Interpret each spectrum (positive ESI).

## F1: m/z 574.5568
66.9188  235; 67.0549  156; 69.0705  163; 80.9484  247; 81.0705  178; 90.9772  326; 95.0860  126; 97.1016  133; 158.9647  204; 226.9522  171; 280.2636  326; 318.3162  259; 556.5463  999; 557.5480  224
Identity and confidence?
Ion formula probably C38H72NO2+. Observed at 73.0 min.
Fragment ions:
m/z 67.0549 C5H7+
m/z 69.0705 C5H9+
m/z 81.0705 C6H9+
m/z 95.0860 C7H11+
m/z 97.1016 C7H13+
m/z 280.2636 C18H34NO+
m/z 318.3162 C22H40N+
m/z 556.5463 C38H70NO+ loss of H2O

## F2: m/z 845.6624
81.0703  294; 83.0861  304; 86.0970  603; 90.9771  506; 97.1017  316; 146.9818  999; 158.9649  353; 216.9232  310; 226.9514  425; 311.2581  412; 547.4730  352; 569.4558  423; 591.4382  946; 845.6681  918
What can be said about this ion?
By mass alone: 97.1017 C7H13+, 86.0970 C5H12N+, 83.0861 C6H11+, 81.0703 C6H9+. Observed at 73.0 min.

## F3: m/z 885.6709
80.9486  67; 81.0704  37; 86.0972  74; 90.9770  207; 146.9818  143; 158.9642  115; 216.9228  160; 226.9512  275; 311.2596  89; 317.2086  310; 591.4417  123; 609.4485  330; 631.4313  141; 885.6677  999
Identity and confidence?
By mass alone: 86.0972 C5H12N+, 81.0704 C6H9+. Observed at 73.0 min.

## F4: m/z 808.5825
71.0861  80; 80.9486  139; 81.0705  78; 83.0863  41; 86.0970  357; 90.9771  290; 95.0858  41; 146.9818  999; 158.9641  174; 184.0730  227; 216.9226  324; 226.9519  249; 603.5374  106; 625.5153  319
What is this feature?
Likely formula C44H84NO8P ([M+Na]+, ion C44H84NNaO8P+). Likely class: Glycerophospholipids. Observed at 73.0 min.
Fragment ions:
m/z 71.0861 C5H11+
m/z 81.0705 C6H9+
m/z 83.0863 C6H11+
m/z 86.0970 C5H12N+
m/z 95.0858 C7H11+
m/z 146.9818 C2H5NaO4P+
m/z 603.5374 C39H71O4+

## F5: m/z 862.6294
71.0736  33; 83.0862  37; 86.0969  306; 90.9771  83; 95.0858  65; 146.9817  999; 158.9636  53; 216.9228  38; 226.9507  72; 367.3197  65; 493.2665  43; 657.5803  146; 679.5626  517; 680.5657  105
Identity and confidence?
Ion formula probably C48H90NNaO8P+. Observed at 73.1 min.
Fragment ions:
m/z 86.0969 C5H12N+
m/z 95.0858 C7H11+
m/z 146.9817 C2H5NaO4P+
m/z 367.3197 C21H44NaO3+
m/z 657.5803 C41H78NaO4+

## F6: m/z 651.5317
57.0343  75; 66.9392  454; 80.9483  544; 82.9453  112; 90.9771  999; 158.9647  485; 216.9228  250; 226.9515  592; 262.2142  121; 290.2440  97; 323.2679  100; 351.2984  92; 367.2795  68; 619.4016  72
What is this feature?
Reads as inorganic or metal-containing ion. Observed at 73.1 min.

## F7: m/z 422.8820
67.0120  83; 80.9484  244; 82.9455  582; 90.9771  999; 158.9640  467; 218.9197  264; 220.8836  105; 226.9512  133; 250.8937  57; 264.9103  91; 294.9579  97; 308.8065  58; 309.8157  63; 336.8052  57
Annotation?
Reads as inorganic or metal-containing ion. Observed at 73.1 min.

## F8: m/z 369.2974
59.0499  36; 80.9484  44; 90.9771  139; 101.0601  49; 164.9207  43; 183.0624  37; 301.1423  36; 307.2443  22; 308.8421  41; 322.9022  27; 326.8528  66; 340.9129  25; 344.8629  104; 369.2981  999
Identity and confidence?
By mass alone: 101.0601 C5H9O2+. Observed at 73.1 min.

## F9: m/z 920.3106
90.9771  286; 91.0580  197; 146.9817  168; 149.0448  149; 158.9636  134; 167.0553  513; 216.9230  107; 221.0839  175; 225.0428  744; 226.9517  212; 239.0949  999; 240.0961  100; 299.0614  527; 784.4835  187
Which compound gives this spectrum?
Reads as siloxane background ion. Observed at 73.1 min.

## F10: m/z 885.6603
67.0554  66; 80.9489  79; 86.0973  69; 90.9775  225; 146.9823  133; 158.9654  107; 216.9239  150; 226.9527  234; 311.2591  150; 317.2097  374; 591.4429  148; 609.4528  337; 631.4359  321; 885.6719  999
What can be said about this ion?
Not annotated. Observed at 73.1 min.

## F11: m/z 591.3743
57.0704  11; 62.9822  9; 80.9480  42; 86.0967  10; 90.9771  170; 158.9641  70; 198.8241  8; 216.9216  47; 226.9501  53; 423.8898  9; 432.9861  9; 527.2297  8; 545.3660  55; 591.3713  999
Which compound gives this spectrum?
By mass alone: 86.0967 C5H12N+, 57.0704 C4H9+. Observed at 73.1 min.

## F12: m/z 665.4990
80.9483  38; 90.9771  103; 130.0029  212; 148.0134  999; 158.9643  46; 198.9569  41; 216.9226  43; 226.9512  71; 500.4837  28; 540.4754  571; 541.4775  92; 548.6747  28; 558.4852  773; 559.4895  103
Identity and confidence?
Likely formula C36H71N2O5P ([M+Na]+, ion C36H71N2NaO5P+). Another ion of the same compound would help confirm this. Observed at 73.1 min.
Fragment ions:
m/z 148.0134 C2H8NNaO3P+
m/z 540.4754 C34H63NNaO2+

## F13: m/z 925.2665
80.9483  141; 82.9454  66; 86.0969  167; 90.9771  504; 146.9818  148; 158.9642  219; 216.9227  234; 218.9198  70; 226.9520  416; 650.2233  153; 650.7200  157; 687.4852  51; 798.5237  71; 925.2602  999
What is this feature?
By mass alone: 86.0969 C5H12N+. Observed at 73.2 min.

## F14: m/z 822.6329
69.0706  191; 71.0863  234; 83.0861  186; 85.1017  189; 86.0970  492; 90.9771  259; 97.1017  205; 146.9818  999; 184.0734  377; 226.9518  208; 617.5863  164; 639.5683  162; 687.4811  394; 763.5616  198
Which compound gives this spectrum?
Ion formula probably C46H90NNaO7P+. Likely class: Glycerophospholipids. Observed at 73.2 min.
Fragment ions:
m/z 69.0706 C5H9+
m/z 71.0863 C5H11+
m/z 83.0861 C6H11+
m/z 85.1017 C6H13+
m/z 86.0970 C5H12N+
m/z 97.1017 C7H13+
m/z 146.9818 C2H5NaO4P+
m/z 617.5863 C39H78NaO3+
m/z 763.5616 C43H81NaO7P+ loss of C3H9N

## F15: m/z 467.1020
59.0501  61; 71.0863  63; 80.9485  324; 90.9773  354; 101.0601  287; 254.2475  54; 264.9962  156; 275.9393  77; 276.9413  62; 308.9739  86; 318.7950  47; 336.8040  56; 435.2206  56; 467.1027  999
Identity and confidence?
Reads as inorganic or metal-containing ion. Observed at 73.2 min.

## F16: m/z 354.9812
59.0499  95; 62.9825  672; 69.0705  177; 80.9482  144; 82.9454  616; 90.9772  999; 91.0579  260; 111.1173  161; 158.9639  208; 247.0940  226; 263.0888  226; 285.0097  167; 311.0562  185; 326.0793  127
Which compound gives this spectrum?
By mass alone: 111.1173 C8H15+, 69.0705 C5H9+. Observed at 73.2 min.

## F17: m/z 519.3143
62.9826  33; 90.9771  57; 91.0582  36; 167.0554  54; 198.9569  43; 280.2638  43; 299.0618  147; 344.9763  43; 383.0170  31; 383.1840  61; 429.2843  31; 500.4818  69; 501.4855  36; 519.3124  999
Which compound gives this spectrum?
Unknown. Observed at 73.2 min.

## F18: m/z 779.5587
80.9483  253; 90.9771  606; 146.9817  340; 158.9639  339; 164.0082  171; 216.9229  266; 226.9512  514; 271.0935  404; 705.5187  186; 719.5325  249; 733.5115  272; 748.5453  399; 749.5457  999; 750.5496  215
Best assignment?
No annotation. Observed at 73.3 min.

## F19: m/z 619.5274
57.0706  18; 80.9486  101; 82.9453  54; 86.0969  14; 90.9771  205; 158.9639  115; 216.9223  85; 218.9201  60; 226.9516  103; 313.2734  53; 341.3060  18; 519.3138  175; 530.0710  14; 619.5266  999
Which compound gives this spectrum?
Reads as inorganic or metal-containing ion. Observed at 73.3 min.

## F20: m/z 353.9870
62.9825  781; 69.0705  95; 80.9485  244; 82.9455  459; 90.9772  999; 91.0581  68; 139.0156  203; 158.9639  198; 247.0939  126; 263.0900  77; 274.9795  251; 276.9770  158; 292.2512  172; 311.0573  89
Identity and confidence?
Reads as inorganic or metal-containing ion. Observed at 73.3 min.

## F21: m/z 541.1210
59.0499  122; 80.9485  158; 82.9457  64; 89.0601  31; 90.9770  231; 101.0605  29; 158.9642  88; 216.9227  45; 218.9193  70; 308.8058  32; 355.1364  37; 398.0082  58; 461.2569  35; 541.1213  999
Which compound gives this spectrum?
By mass alone: 101.0605 C5H9O2+, 89.0601 C4H9O2+. Observed at 73.3 min.

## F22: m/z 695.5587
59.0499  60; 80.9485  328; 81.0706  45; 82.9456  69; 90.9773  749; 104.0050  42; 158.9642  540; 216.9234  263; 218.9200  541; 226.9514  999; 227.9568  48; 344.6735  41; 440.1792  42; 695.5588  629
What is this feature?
Reads as inorganic or metal-containing ion. Observed at 73.3 min.

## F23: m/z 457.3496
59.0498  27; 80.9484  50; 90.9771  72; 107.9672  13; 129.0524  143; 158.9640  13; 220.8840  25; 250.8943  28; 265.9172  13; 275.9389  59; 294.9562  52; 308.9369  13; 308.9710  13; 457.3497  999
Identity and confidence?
By mass alone: 59.0498 C3H7O+. Observed at 73.3 min.

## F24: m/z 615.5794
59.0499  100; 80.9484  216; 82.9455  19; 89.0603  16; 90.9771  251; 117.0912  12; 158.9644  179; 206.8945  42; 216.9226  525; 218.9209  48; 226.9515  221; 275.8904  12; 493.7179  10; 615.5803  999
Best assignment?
Reads as inorganic or metal-containing ion. Observed at 73.3 min.

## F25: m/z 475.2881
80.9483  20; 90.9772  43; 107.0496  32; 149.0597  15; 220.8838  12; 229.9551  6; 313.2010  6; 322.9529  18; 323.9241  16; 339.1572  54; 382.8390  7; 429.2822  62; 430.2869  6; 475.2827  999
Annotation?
By mass alone: 107.0496 C7H7O+. Observed at 73.3 min.

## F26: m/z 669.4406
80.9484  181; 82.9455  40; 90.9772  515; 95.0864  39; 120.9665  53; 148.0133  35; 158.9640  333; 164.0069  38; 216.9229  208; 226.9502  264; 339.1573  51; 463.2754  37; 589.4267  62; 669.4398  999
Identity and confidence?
The ion is C42H63NaO3P+. Another ion of the same compound would help confirm this. Much of the strong signal is not assigned to this ion. Observed at 73.4 min.

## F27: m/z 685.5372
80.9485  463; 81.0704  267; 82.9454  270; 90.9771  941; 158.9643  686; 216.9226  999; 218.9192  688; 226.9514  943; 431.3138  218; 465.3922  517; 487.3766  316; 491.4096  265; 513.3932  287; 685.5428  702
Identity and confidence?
Ion formula probably C41H74NaO6+. Observed at 73.5 min.

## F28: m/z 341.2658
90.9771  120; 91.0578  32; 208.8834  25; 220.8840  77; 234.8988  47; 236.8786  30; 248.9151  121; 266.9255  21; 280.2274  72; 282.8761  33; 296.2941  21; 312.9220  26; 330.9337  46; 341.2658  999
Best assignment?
No annotation. Observed at 73.5 min.

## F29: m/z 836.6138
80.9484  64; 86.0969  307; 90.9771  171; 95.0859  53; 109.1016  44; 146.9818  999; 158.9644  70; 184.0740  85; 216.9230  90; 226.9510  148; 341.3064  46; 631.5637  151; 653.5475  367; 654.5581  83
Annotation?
Likely formula C46H88NO8P ([M+Na]+, ion C46H88NNaO8P+). Likely class: Glycerophospholipids. Observed at 73.5 min.
Fragment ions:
m/z 86.0969 C5H12N+
m/z 95.0859 C7H11+
m/z 109.1016 C8H13+
m/z 146.9818 C2H5NaO4P+
m/z 341.3064 C21H41O3+
m/z 631.5637 C39H76NaO4+
m/z 654.5581 C37H78NNaO4P+

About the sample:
Sample origin: Vulcanidas insolatus
Acquired on: Q Exactive
Preparation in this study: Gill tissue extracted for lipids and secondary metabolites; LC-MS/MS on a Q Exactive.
Material: gill tissue
Title: Bathymodiolus comp
MassIVE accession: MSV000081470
